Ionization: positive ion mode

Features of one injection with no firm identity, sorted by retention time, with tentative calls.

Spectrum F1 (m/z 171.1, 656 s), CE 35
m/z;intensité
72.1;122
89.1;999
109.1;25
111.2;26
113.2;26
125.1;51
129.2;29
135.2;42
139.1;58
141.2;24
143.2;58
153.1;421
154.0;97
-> Ion formula probably C7H11N2O3+. This spectrum alone may not be enough to confirm it.

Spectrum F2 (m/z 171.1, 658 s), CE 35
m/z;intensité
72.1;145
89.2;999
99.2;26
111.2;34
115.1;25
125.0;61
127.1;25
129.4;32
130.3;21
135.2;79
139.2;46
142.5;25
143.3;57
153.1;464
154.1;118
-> Ion formula probably C7H11N2O3+. This spectrum alone may not be enough to confirm it.

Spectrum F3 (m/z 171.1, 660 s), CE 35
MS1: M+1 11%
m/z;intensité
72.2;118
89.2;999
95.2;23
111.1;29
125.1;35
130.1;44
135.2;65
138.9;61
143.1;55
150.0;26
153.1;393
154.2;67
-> Ion formula probably C7H11N2O3+. This spectrum alone may not be enough to confirm it.

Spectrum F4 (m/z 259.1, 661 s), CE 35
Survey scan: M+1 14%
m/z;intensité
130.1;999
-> Ion formula probably C10H15N2O6+. This spectrum alone may not be enough to confirm it.

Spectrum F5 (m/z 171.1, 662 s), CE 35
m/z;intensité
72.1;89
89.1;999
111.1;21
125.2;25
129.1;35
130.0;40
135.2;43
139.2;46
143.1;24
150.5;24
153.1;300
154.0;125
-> Ion formula probably C7H11N2O3+. This spectrum alone may not be enough to confirm it.

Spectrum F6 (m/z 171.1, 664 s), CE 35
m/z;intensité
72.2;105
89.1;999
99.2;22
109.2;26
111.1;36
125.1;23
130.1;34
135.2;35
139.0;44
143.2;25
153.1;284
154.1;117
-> Ion formula probably C7H11N2O3+. This spectrum alone may not be enough to confirm it.

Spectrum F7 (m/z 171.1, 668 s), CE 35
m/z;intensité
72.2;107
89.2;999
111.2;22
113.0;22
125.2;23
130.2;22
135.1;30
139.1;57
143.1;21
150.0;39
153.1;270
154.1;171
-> Ion formula probably C7H11N2O3+. This spectrum alone may not be enough to confirm it.

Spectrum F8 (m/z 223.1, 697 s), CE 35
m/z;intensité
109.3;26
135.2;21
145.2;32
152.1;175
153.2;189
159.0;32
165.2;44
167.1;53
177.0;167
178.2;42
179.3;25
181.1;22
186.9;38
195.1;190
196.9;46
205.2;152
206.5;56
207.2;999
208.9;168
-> Ion formula probably C11H15N2O3+. This spectrum alone may not be enough to confirm it.

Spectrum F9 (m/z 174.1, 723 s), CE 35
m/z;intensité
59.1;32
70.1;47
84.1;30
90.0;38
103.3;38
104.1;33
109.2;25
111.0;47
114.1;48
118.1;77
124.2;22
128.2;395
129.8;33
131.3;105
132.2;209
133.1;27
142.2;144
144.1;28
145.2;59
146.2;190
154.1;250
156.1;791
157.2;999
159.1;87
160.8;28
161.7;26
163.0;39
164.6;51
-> Ion formula probably C9H20NS+. This spectrum alone may not be enough to confirm it. The spectrum may be mixed.

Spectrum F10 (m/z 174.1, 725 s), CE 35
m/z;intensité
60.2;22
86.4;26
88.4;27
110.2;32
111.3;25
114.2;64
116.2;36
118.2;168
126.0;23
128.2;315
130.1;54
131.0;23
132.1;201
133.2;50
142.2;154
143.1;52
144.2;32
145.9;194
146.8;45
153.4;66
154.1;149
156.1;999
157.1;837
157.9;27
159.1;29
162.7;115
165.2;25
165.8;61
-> Ion formula probably C9H20NS+. This spectrum alone may not be enough to confirm it.

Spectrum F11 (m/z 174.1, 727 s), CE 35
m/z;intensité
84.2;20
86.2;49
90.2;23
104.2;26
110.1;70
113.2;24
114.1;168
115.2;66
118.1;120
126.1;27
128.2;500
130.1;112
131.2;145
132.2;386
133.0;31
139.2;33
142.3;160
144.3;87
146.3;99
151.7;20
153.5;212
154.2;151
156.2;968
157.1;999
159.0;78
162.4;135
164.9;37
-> Ion formula probably C9H20NS+. This spectrum alone may not be enough to confirm it.

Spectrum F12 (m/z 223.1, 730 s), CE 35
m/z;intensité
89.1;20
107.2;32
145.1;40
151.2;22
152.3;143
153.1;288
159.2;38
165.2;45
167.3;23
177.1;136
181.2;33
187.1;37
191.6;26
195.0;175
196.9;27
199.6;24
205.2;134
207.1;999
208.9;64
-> Ion formula probably C11H15N2O3+. This spectrum alone may not be enough to confirm it.

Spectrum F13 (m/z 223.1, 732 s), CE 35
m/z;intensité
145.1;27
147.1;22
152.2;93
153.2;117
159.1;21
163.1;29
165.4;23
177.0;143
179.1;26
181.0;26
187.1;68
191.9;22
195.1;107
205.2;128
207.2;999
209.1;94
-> Ion formula probably C11H15N2O3+. This spectrum alone may not be enough to confirm it.

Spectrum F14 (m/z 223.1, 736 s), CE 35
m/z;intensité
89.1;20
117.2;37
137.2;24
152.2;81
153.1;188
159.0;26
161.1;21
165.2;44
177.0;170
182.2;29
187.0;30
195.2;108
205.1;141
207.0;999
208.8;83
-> Ion formula probably C11H15N2O3+. This spectrum alone may not be enough to confirm it.

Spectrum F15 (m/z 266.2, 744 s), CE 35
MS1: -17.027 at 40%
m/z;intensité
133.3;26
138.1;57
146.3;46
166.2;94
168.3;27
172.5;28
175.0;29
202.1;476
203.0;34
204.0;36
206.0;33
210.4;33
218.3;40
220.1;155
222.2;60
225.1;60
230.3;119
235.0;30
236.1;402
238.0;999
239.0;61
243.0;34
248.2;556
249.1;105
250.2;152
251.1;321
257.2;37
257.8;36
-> Ion formula probably C13H32NO4+. This spectrum alone may not be enough to confirm it.

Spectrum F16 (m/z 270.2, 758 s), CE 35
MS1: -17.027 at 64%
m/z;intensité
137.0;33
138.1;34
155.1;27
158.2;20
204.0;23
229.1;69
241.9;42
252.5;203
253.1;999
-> Ion formula probably C10H24NO7+. This spectrum alone may not be enough to confirm it.

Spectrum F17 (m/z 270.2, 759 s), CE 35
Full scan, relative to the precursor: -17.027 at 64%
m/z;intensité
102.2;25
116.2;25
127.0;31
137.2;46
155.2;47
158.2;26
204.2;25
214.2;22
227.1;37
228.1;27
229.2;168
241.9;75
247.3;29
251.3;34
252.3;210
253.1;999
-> Ion formula probably C10H24NO7+. This spectrum alone may not be enough to confirm it.

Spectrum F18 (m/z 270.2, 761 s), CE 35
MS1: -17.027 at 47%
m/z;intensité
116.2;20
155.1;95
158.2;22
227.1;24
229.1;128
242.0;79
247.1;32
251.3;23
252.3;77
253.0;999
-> Ion formula probably C10H24NO7+. This spectrum alone may not be enough to confirm it.

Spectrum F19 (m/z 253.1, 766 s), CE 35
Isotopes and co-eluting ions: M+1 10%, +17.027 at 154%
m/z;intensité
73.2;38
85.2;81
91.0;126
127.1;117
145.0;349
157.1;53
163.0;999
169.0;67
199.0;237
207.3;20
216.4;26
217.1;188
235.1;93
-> Ion formula probably C10H21O7+. This spectrum alone may not be enough to confirm it.
